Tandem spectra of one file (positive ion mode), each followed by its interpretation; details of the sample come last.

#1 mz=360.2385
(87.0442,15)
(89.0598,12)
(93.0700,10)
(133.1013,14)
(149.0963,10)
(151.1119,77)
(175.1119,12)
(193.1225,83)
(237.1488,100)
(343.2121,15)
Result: Tentative composition C18H34NO6+. tR 7.4 min.

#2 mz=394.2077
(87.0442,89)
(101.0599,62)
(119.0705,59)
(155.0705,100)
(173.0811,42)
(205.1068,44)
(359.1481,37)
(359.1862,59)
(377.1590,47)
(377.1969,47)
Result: Candidate ion formulas, none certain: C17H32NO9+ (score 0.23, explains 42%). Low-mass fragments fit 173.0811 C8H13O4+, 155.0705 C8H11O3+, 119.0705 C5H11O3+, 101.0599 C5H9O2+, 87.0442 C4H7O2+. tR 7.4 min.

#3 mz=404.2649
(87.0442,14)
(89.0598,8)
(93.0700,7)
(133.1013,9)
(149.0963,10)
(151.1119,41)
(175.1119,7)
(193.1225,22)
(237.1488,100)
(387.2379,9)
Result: Likely formula C20H34O7 ([M+NH4]+, ion C20H38NO7+). Much of the strong signal is not assigned to this ion. tR 7.5 min.

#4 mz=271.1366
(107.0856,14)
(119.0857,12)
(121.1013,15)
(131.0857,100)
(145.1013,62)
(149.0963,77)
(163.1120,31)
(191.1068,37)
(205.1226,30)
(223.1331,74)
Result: Tentative composition C14H23O3S+. tR 7.7 min.

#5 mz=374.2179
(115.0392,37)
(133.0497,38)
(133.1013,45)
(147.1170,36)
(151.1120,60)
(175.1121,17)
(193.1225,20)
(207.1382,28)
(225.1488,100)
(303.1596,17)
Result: Tentative composition C18H32NO7+. tR 7.8 min.

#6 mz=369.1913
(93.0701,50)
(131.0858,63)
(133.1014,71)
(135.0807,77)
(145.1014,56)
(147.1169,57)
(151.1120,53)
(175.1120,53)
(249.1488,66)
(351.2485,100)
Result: Tentative composition C19H29O7+. tR 8.3 min.

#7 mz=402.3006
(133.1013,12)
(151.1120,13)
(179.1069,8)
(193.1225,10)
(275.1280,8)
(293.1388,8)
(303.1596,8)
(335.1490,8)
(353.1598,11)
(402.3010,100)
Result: Tentative composition C25H40NO3+. tR 8.3 min.

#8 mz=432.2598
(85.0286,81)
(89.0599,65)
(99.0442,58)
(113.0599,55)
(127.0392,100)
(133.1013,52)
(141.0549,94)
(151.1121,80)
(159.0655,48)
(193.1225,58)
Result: Tentative composition C21H38NO8+. tR 8.4 min.

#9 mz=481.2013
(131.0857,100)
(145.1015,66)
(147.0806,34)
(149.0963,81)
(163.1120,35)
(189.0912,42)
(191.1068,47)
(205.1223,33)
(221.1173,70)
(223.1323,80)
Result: Low-mass fragments fit 163.1120 C11H15O+, 149.0963 C10H13O+, 145.1015 C11H13+, 131.0857 C10H11+. tR 8.5 min.

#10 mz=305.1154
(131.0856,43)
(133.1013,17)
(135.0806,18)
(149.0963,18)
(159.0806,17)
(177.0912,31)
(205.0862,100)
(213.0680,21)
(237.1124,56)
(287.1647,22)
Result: Tentative composition C15H22KO4+. Another ion of the same compound would help confirm this. tR 8.8 min.

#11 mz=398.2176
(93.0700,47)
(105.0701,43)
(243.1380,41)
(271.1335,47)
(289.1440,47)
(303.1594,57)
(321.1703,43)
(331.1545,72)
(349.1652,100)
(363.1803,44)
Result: Candidate ion formulas, none certain: C20H32NO7+ (score 0.82, explains 86%). If right, neutral C20H28O7, [M+NH4]+. Neutral losses: H2O + NH3 to 363.1803. Low-mass fragments fit 105.0701 C8H9+, 93.0700 C7H9+. tR 8.9 min.

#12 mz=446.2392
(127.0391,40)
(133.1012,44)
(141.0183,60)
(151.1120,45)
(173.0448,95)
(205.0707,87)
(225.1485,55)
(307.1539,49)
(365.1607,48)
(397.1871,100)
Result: Tentative composition C21H36NO9+. tR 8.9 min.

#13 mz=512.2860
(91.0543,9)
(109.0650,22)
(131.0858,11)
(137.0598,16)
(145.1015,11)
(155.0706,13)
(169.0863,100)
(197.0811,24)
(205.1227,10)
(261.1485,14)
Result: Tentative composition C26H42NO9+. tR 9.0 min.

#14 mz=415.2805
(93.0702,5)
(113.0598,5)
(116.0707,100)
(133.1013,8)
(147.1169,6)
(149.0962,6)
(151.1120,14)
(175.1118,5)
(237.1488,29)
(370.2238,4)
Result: Candidate ion formulas, none certain: C21H39N2O6+ (score 0.66, explains 96%). Low-mass fragments fit 151.1120 C10H15O+, 149.0962 C10H13O+, 147.1169 C11H15+, 133.1013 C10H13+, 116.0707 C5H10NO2+, 113.0598 C6H9O2+. tR 9.0 min.

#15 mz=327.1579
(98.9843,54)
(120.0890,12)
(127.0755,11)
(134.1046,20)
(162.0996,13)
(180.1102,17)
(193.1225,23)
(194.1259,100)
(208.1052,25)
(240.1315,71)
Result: Low-mass fragments fit 127.0755 C7H11O2+. tR 9.3 min.

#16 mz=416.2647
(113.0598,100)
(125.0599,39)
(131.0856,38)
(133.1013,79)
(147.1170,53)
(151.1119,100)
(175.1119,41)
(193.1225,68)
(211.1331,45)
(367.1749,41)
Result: Tentative composition C21H38NO7+. tR 9.4 min.

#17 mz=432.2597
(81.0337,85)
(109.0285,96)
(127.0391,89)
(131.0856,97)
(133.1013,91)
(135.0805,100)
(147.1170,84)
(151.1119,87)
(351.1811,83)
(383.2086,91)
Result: Tentative composition C21H38NO8+. tR 9.4 min.

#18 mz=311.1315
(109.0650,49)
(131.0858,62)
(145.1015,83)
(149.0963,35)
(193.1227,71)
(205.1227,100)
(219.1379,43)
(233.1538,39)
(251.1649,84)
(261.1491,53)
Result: Tentative composition C16H23O4S+. tR 9.4 min.

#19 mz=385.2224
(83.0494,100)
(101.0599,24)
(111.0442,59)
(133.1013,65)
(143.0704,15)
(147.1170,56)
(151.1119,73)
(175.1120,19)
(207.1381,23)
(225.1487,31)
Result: Likely formula C20H32O7 ([M+H]+, ion C20H33O7+). tR 9.5 min.

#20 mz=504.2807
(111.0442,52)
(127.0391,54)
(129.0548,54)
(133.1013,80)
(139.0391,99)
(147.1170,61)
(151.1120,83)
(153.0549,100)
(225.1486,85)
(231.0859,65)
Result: Tentative composition C24H42NO10+. tR 9.5 min.
Possible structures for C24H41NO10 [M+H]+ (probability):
Mycalamide A, C=C1CC(OC)(C(O)C(=O)NC2OCOC3C2OC(CC(O)CO)C(C)(C)C3OC)OC(C)C1C, p=0.10
other, p=0.90

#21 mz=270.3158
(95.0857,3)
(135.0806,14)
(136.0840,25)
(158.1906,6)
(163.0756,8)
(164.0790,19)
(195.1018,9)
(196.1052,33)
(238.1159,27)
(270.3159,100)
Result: Tentative composition C18H40N+. A better scan would help confirm this. Much of the strong signal is not assigned to this ion. tR 9.6 min.

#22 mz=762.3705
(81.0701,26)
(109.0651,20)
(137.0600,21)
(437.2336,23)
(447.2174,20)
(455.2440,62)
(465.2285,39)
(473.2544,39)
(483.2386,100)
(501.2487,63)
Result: Low-mass fragments fit 137.0600 C8H9O2+, 109.0651 C7H9O+, 81.0701 C6H9+. tR 9.6 min.

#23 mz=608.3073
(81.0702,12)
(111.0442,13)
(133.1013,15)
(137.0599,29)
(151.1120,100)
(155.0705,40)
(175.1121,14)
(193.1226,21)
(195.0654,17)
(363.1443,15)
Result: Tentative composition C31H46NO11+. tR 9.7 min.

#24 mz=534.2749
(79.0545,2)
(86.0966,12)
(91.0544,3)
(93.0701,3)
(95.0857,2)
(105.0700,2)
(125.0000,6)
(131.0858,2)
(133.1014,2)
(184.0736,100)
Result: Low-mass fragments fit 86.0966 C5H12N+. tR 9.7 min.

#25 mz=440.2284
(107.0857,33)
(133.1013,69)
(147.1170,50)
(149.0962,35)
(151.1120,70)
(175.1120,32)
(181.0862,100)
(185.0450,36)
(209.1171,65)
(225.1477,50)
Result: Tentative composition C22H34NO8+. tR 9.8 min.

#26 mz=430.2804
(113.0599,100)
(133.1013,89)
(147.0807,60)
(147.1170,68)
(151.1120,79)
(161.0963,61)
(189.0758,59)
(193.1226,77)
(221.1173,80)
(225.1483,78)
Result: Tentative composition C22H40NO7+. tR 9.8 min.

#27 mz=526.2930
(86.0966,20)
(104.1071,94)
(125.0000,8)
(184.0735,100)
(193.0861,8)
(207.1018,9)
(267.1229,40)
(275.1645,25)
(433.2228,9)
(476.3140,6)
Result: A weak lead: LPC 19:6, C27H44NO7P, [M+H]+. tR 9.8 min.

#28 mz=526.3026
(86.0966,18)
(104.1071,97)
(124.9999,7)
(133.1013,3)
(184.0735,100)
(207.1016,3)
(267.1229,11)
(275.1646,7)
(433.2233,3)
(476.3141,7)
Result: Candidate ion formulas, none certain: C27H44NO9+ (score 0.26, explains 87%). Low-mass fragments fit 104.1071 C5H14NO+, 86.0966 C5H12N+. tR 9.8 min.

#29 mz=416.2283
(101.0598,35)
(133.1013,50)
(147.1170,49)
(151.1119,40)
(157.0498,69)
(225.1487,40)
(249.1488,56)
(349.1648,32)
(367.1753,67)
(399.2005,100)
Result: Likely formula C20H30O8 ([M+NH4]+, ion C20H34NO8+). tR 9.9 min.

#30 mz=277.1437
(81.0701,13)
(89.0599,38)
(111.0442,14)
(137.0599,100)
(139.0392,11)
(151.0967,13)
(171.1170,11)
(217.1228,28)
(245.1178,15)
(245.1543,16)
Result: Likely formula C16H20O4 ([M+H]+, ion C16H21O4+). tR 9.9 min.

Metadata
Source given for the study: Ocean Environmental Samples
Instrument: Q Exactive
Study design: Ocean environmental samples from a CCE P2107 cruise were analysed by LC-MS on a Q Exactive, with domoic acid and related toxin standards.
Setting: ocean, CCE P2107 cruise
Method: Q Exactive
Project: 220420 CCEP2107JA EnvMetabOrbi
MassIVE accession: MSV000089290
